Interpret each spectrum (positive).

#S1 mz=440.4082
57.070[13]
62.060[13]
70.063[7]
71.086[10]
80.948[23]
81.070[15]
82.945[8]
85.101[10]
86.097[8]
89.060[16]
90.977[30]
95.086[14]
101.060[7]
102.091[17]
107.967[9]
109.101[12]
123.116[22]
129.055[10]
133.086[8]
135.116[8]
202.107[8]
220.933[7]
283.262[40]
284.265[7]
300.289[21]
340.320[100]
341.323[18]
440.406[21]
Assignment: Small ions: 135.116 C10H15+, 133.086 C6H13O3+, 129.055 C6H9O3+, 109.101 C8H13+, 102.091 C5H12NO+, 101.060 C5H9O2+, 95.086 C7H11+, 89.060 C4H9O2+, 86.097 C5H12N+, 85.101 C6H13+, 81.070 C6H9+, 71.086 C5H11+, 62.060 C2H8NO+, 57.070 C4H9+. Possible markers: 89.060 (polyethylene glycol unit). No formula scored well. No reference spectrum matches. Elutes at 5.4 min.

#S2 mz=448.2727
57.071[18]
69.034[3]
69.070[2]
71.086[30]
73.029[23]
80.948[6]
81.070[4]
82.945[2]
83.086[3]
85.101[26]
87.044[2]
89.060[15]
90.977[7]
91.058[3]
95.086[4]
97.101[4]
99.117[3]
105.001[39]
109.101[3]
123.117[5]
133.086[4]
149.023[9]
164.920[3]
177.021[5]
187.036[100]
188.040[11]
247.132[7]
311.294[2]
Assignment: Small ions: 89.060 C4H9O2+, 85.101 C6H13+, 73.029 C3H5O2+, 71.086 C5H11+, 57.071 C4H9+. Possible markers: 89.060 (polyethylene glycol unit). No formula scored well. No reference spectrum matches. Elutes at 6.8 min.

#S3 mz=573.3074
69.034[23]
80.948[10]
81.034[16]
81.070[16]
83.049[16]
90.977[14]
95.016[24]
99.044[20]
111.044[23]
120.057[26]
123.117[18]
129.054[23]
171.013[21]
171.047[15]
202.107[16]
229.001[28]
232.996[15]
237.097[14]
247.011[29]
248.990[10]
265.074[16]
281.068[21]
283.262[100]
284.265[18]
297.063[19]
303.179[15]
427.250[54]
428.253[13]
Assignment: Neutral losses: C6H10O4 to 427.250. Tentative formulas, best first: C29H49O9S+ (92% of fragment height). Assuming C29H49O9S+: fragment formulas: 427.250 C23H39O5S+, 303.179 C15H27O6+, 297.063 C10H17O8S+, 283.262 C18H35O2+, 281.068 C10H17O7S+, 265.074 C10H17O6S+, 247.011 C5H11O9S+, 237.097 C9H17O7+, 232.996 C4H9O9S+, 229.001 C5H9O8S+, 171.047 C8H11O2S+, 171.013 C3H7O8+, 129.054 C6H9O3+, 111.044 C6H7O2+, 99.044 C5H7O2+, 95.016 C2H7O2S+, 83.049 C5H7O+, 81.070 C6H9+, 81.034 C5H5O+, 69.034 C4H5O+. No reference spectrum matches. Elutes at 7.3 min.

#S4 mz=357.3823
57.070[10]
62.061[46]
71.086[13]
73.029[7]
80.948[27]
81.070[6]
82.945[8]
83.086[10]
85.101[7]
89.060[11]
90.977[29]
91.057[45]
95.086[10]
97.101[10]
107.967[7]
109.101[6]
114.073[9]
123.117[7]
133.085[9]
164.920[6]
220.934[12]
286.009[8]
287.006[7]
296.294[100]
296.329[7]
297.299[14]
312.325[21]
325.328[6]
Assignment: Neutral losses: C2H7N to 312.325. Small ions: 109.101 C8H13+, 97.101 C7H13+, 95.086 C7H11+, 89.060 C4H9O2+, 85.101 C6H13+, 83.086 C6H11+, 81.070 C6H9+, 73.029 C3H5O2+, 71.086 C5H11+, 62.061 C2H8NO+, 57.070 C4H9+. No formula scored well. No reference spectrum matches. Elutes at 6.9 min.

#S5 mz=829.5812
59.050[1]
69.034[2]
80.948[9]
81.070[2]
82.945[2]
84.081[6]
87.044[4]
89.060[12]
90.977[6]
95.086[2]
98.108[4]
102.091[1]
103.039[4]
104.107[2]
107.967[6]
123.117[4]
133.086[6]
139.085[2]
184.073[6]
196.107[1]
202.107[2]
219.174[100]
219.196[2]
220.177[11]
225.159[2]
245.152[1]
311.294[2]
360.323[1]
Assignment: Small ions: 133.086 C6H13O3+, 89.060 C4H9O2+, 84.081 C5H10N+. No formula scored well. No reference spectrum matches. Elutes at 6.6 min.

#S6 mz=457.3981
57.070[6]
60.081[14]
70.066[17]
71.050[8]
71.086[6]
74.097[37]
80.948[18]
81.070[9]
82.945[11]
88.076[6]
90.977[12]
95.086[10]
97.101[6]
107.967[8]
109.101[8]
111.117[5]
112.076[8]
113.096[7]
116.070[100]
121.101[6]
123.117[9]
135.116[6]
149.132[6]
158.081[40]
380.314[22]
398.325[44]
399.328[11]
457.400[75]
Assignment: Small ions: 135.116 C10H15+, 116.070 C5H10NO2+, 113.096 C7H13O+, 112.076 C6H10NO+, 111.117 C8H15+, 109.101 C8H13+, 97.101 C7H13+, 95.086 C7H11+, 88.076 C4H10NO+, 81.070 C6H9+, 74.097 C4H12N+, 71.086 C5H11+, 71.050 C4H7O+, 70.066 C4H8N+, 60.081 C3H10N+, 57.070 C4H9+. Possible markers: 70.066 (proline immonium). Tentative formulas, best first: C26H53N2O4+ (79% of fragment height). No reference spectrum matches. Elutes at 6.9 min.

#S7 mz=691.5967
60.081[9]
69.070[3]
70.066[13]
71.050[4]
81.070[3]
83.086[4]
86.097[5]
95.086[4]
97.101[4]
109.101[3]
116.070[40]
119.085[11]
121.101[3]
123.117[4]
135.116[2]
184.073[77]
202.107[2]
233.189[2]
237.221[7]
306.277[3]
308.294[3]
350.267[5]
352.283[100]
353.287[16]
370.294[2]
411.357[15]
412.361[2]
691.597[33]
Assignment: Small ions: 119.085 C9H11+, 116.070 C5H10NO2+, 70.066 C4H8N+, 60.081 C3H10N+. No formula scored well. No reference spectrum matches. Elutes at 7.7 min.

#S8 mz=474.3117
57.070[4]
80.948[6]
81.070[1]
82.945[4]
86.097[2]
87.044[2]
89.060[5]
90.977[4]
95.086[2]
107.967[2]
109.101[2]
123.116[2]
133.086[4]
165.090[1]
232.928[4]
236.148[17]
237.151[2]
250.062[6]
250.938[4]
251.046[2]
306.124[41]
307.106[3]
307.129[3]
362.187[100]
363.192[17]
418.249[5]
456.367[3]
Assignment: Tentative formulas, best first: C28H45NO3P+ (52% of fragment height). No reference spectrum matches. Elutes at 5.7 min.

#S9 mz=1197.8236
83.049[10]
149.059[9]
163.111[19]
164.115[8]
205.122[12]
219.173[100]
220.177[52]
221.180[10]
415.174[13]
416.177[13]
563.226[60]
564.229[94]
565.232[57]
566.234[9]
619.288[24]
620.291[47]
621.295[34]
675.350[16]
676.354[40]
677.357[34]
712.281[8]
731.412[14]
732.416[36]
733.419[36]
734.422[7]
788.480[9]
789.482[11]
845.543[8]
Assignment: Small ions: 83.049 C5H7O+. No formula scored well. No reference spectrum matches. Elutes at 7.4 min.

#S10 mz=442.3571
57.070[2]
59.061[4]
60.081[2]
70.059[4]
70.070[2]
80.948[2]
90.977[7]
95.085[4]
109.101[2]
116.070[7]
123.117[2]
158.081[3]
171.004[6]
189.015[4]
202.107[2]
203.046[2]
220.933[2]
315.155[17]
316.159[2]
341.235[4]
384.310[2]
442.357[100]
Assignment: Small ions: 158.081 C7H12NO3+, 116.070 C5H10NO2+, 109.101 C8H13+, 95.085 C7H11+, 60.081 C3H10N+, 59.061 C2H7N2+, 57.070 C4H9+. No formula scored well. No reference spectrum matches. Elutes at 6.8 min.

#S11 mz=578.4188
57.070[25] C4H9+
68.951[27]
80.948[51]
81.070[31] C6H9+
84.081[27]
87.044[15] C4H7O2+
89.060[48]
90.977[38]
95.086[30] C7H11+
102.092[29]
107.967[25]
109.101[22] C8H13+
121.065[53] C8H9O+
123.117[51]
133.086[27]
151.111[100] C10H15O+
163.111[62] C11H15O+
177.127[80] C12H17O+
202.107[51] C9H16NO4+
216.123[17] C10H18NO4+
271.169[29] C18H23O2+
281.154[22] C19H21O2+
283.168[27] C19H23O2+
295.169[17] C20H23O2+
339.231[74] C23H31O2+
351.232[16] C24H31O2+
403.226[19]
459.289[18]
Assignment: Tentative composition C37H56NO4+. Elutes at 6.8 min.

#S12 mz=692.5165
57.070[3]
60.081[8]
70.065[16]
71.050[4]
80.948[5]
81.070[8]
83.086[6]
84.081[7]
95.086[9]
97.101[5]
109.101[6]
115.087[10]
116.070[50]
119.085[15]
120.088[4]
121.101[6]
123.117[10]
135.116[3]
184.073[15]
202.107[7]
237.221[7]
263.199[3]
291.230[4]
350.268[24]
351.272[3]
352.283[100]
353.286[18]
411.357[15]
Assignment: Small ions: 119.085 C9H11+, 116.070 C5H10NO2+, 115.087 C5H11N2O+, 109.101 C8H13+, 95.086 C7H11+, 84.081 C5H10N+, 83.086 C6H11+, 81.070 C6H9+, 70.065 C4H8N+, 60.081 C3H10N+. Possible markers: 70.065 (proline immonium). No formula scored well. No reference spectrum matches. Elutes at 7.6 min.

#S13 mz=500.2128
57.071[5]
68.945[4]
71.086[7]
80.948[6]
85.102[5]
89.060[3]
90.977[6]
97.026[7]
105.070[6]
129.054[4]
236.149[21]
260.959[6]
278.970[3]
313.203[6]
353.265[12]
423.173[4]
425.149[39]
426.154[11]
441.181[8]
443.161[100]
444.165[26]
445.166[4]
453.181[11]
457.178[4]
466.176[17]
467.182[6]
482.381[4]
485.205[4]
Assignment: Small ions: 105.070 C8H9+, 71.086 C5H11+. No formula scored well. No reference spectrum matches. Elutes at 5.5 min.

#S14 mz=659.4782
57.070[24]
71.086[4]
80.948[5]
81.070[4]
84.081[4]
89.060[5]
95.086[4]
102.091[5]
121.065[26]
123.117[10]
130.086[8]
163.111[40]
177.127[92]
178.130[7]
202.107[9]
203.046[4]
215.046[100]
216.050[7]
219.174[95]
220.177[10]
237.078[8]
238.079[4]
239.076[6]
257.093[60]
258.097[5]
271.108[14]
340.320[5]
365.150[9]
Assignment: Small ions: 130.086 C6H12NO2+, 121.065 C8H9O+, 102.091 C5H12NO+, 89.060 C4H9O2+, 57.070 C4H9+. No formula scored well. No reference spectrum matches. Elutes at 7.5 min.

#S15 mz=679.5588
58.066[35] C3H8N+
70.053[3]
73.029[3]
80.948[10]
81.070[7] C6H9+
82.945[4]
84.081[29] C5H10N+
87.044[4]
89.060[8]
90.977[4]
102.091[8] C5H12NO+
123.117[24]
133.086[3]
140.143[37] C9H18N+
166.159[17] C11H20N+
184.073[20] C9H12O4+•
202.107[4]
220.934[3]
225.159[4]
258.168[6]
283.262[21]
324.216[3]
340.320[100] C21H42NO2+
341.323[17]
366.335[9]
423.320[15] C24H43N2O4+
540.423[5]
679.562[9] C40H75N2O6+ precursor
Assignment: C40H75N2O6+; most likely C40H74N2O6 as [M+H]+. No structure assigned. Elutes at 6.0 min.

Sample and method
Species: Mus musculus
Acquired on: Q Exactive Plus
Sample metadata: treatment: acetamiprid; material: cells; strain: Neuro-2a
Project: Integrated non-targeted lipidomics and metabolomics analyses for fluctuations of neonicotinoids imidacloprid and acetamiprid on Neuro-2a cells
